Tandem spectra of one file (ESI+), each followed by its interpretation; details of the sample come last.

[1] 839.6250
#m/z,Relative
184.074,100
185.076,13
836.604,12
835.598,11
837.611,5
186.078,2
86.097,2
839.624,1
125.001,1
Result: Ion formula probably C47H88N2O8P+. This ion alone may not settle the call. RT 9.5 min.

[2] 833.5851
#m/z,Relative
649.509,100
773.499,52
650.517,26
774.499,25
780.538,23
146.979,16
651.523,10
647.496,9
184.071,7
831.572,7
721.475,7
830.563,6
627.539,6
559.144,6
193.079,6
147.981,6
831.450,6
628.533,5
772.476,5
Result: Ion formula probably C46H84NNaO8P+. What was isolated is the M+1 isotope of that ion. RT 11.8 min.

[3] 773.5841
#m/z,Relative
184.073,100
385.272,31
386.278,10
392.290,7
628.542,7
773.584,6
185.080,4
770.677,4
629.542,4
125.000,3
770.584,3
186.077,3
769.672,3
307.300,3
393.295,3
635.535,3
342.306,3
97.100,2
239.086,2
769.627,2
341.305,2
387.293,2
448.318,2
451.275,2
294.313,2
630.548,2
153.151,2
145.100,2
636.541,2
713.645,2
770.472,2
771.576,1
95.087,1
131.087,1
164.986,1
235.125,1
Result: Ion formula probably C43H83NO8P+. RT 10.3 min.

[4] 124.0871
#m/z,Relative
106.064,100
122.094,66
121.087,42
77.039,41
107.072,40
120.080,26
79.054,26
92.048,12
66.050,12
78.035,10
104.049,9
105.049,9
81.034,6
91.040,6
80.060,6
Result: Low-mass fragments fit 81.034 C5H5O+, 79.054 C6H7+, 77.039 C6H5+. RT 12.1 min.

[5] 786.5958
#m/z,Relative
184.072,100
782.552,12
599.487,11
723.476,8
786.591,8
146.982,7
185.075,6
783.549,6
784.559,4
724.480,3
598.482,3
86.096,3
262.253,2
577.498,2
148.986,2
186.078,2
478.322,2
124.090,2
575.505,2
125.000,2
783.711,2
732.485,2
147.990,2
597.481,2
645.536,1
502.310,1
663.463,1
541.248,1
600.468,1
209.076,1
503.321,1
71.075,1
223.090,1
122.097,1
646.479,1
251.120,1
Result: The ion is C44H85NO8P+. RT 11.1 min.

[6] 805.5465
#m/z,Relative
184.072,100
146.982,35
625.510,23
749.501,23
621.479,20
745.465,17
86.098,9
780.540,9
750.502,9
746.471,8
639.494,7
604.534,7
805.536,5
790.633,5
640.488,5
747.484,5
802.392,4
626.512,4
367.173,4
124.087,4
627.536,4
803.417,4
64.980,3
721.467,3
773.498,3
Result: Peaks explained: 640.488 C40H67NO3P+, 604.534 C38H70NO4+. Ion formula probably C45H78N2O8P+. RT 11.0 min.

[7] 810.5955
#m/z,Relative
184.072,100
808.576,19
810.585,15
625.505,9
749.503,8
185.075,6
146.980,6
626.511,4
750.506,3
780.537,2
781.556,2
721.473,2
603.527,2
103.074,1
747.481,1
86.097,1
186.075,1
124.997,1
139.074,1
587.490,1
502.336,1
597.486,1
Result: Ion formula probably C46H85NO8P+. This scan alone may not settle the call. RT 10.9 min.

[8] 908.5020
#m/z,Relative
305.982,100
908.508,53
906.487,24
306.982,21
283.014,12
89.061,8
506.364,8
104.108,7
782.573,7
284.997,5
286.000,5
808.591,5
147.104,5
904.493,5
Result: Low-mass fragments fit 104.108 C5H14NO+, 89.061 C4H9O2+. RT 9.3 min.

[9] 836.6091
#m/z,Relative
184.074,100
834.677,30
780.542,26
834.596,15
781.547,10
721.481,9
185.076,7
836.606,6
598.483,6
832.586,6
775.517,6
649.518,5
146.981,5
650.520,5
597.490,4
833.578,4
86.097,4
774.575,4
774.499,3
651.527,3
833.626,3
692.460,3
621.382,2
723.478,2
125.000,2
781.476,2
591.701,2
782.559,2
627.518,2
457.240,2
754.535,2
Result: Ion formula probably C48H85NO8P+. What was isolated is the M+2 isotope of that ion. RT 10.4 min.

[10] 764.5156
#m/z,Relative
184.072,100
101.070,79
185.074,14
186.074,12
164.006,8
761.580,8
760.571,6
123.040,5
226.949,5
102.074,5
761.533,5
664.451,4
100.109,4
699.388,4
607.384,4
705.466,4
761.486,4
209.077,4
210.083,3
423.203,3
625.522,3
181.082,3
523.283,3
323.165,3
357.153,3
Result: Ion formula probably C43H75NO8P+. This scan alone may not settle the call. RT 11.3 min.

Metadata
Species: Homo sapiens
Acquired on: maXis
Study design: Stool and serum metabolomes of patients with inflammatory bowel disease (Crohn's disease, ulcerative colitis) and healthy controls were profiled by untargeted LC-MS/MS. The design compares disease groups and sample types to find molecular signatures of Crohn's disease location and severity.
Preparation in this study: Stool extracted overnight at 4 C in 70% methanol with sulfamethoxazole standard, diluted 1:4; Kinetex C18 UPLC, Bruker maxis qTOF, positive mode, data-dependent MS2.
Sample metadata: clinical group: inflammatory bowel disease; material: blood serum
Project: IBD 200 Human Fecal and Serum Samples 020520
Tags: human, fecal, IBD
Accession: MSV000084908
